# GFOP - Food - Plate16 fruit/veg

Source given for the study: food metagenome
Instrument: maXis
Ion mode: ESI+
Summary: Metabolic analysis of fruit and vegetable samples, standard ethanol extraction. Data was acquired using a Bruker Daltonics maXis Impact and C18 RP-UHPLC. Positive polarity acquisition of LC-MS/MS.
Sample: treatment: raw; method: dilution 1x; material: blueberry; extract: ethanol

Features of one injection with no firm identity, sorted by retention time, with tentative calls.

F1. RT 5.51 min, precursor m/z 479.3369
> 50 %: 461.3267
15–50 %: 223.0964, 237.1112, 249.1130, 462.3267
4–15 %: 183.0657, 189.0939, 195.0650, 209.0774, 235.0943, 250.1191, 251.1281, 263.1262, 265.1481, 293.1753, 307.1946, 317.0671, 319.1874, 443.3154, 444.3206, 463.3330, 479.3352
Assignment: Likely formula C28H46O6 ([M+H]+, ion C28H47O6+). (p = 0.81).
Assigned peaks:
  183.0657 = C9H11O4+
  195.0650 = C10H11O4+
  223.0964 = C12H15O4+
  237.1112 = C13H17O4+
  249.1130 = C14H17O4+
  251.1281 = C14H19O4+
  263.1262 = C15H19O4+
  293.1753 = C17H25O4+
  443.3154 = C28H43O4+ loss of 2 H2O
  444.3206 = C28H44O4+•
  461.3267 = C28H45O5+ loss of H2O
  479.3352 = precursor

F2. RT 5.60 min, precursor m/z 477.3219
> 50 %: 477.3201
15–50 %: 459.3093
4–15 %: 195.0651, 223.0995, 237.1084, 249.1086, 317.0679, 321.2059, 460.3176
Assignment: Tentative composition C28H45O6+. (p = 0.79).
Assigned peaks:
  195.0651 = C10H11O4+
  321.2059 = C19H29O4+
  459.3093 = C28H43O5+ loss of H2O
  460.3176 = C28H44O5+•
  477.3201 = precursor

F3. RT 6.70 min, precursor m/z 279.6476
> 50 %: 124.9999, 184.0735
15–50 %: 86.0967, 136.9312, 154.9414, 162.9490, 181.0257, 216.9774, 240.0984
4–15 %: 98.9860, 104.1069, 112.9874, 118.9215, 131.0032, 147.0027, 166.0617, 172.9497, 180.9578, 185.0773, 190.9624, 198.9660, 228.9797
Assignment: Unassigned.

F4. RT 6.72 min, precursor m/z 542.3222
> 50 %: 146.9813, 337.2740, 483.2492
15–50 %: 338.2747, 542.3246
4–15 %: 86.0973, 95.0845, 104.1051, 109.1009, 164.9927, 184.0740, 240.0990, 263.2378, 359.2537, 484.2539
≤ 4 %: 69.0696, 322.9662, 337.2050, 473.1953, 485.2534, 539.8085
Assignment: Likely formula C26H50NO7P ([M+Na]+, ion C26H50NNaO7P+). (p = 1.00).
Assigned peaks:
  86.0973 = C5H12N+
  95.0845 = C7H11+
  109.1009 = C8H13+
  146.9813 = C2H5NaO4P+
  164.9927 = C2H7NaO5P+
  263.2378 = C18H31O+
  337.2740 = C21H37O3+
  359.2537 = C21H36NaO3+
  483.2492 = C23H41NaO7P+ loss of C3H9N
  542.3246 = precursor

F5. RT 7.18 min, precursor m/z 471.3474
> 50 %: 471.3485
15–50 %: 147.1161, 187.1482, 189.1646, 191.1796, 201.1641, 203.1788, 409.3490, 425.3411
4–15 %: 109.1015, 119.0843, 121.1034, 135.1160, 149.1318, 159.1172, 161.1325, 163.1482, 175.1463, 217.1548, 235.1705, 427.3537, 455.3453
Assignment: Likely formula C30H46O4 ([M+H]+, ion C30H47O4+). (p = 0.82).
Assigned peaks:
  109.1015 = C8H13+
  119.0843 = C9H11+
  135.1160 = C10H15+
  147.1161 = C11H15+
  149.1318 = C11H17+
  159.1172 = C12H15+
  161.1325 = C12H17+
  163.1482 = C12H19+
  187.1482 = C14H19+
  191.1796 = C14H23+
  201.1641 = C15H21+
  203.1788 = C15H23+
  425.3411 = C29H45O2+ loss of CH2O2
  471.3485 = precursor
Possible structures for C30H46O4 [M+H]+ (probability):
  enoxolone, CC1(C(=O)O)CCC2(C)CCC3(C)C(=CC(=O)C4C5(C)CCC(O)C(C)(C)C5CCC43C)C2C1, p=0.25
  Lantanolic acid, CC1(C)CCC2(C(=O)O)CCC3(C)C(=CCC4C56CCC(O)(OC5)C(C)(C)C6CCC43C)C2C1, p=0.04
  CC1(C(=O)O)CCC2(C)CCC3(C)C(=CC(=O)C4C5(C)C(O)CCC(C)(C)C5CCC43C)C2C1, p=0.03
  something else, p=0.68

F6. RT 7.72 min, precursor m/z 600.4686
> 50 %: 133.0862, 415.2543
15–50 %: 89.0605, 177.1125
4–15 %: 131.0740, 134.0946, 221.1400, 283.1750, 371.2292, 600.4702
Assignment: Likely Polidocanol, CCCCCCCCCCCCOCCOCCOCCOCCOCCOCCOCCOCCOCCO or a close isomer (C30H62O10, [M+NH4]+). (p = 0.72).
Assigned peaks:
  89.0605 = C4H9O2+
  133.0862 = C6H13O3+
  177.1125 = C8H17O4+
  221.1400 = C13H19NO2+•
  283.1750 = C12H27O7+
  415.2543 = C18H39O10+
  600.4702 = precursor
Possible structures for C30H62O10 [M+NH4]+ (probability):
  Polidocanol, CCCCCCCCCCCCOCCOCCOCCOCCOCCOCCOCCOCCOCCO, p=0.72
  something else, p=0.28

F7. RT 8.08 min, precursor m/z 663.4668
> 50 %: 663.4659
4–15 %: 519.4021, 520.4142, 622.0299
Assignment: Likely formula C33H68O11 ([M+Na]+, ion C33H68NaO11+). This ion alone may not settle the call. (p = 0.84).
Assigned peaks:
  520.4142 = C32H56O5+•
  663.4659 = precursor

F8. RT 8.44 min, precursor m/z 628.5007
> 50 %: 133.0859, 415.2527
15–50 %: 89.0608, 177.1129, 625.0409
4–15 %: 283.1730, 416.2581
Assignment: Likely formula C32H66O10 ([M+NH4]+, ion C32H70NO10+). (p = 0.75).
Assigned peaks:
  133.0859 = C6H13O3+
  177.1129 = C8H17O4+
  283.1730 = C12H27O7+
  415.2527 = C18H39O10+
Possible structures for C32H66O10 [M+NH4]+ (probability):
  CCCCCCCCCCCCCCOCCOCCOCCOCCOCCOCCOCCOCCOCCO, p=0.28
  CCCCCCCCCCCCC(C)OCCOCCOCCOCCOCCOCCOCCOCCOCCO (in silico), p=0.04
  something else, p=0.68

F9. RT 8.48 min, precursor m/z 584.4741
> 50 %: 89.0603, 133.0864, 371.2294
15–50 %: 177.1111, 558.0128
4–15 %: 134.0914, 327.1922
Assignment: [M+NH4]+ of C30H62O9; a weak lead is CCCCCCCCCCCCCCOCCOCCOCCOCCOCCOCCOCCOCCO or something close to it. (p = 0.58).
Assigned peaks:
  89.0603 = C4H9O2+
  133.0864 = C6H13O3+
  177.1111 = C8H17O4+
Possible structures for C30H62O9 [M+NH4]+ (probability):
  CCCCCCCCCCCCCCOCCOCCOCCOCCOCCOCCOCCOCCO, p=0.58
  something else, p=0.42

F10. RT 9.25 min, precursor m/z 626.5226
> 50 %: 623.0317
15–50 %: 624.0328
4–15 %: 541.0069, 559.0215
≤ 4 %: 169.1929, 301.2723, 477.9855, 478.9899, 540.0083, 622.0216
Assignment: Tentative composition C33H72NO9+. Much of the strong signal is not assigned to this ion.

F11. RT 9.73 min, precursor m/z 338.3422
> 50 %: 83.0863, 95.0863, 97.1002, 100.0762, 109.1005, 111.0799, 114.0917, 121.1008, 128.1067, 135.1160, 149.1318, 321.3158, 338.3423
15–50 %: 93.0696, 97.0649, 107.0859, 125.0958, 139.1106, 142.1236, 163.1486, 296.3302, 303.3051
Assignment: Likely formula C22H43NO ([M+H]+, ion C22H44NO+). (p = 0.96).
Assigned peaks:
  83.0863 = C6H11+
  93.0696 = C7H9+
  95.0863 = C7H11+
  97.0649 = C6H9O+
  97.1002 = C7H13+
  100.0762 = C5H10NO+
  107.0859 = C8H11+
  109.1005 = C8H13+
  111.0799 = C7H11O+
  114.0917 = C6H12NO+
  121.1008 = C9H13+
  125.0958 = C8H13O+
  128.1067 = C7H14NO+
  135.1160 = C10H15+
  139.1106 = C9H15O+
  149.1318 = C11H17+
  163.1486 = C12H19+
  296.3302 = C20H42N+ loss of C2H2O
  303.3051 = C22H39+ loss of H2O + NH3
  321.3158 = C22H41O+ loss of NH3
  338.3423 = precursor

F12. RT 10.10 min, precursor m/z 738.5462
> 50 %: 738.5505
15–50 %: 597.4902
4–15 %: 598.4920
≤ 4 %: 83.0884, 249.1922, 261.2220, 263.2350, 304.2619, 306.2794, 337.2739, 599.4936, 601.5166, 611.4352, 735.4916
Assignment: Probably HexCer 34:1;O3, C40H77NO9, as [M+Na]+. This ion alone may not settle the call. (p = 0.88).
Assigned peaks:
  261.2220 = C18H29O+
  306.2794 = C20H36NO+
  337.2739 = C21H37O3+
  597.4902 = C39H65O4+
  738.5505 = precursor

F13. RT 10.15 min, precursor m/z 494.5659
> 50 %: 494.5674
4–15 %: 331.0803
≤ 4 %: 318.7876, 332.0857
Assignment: Tentative composition C34H72N+.
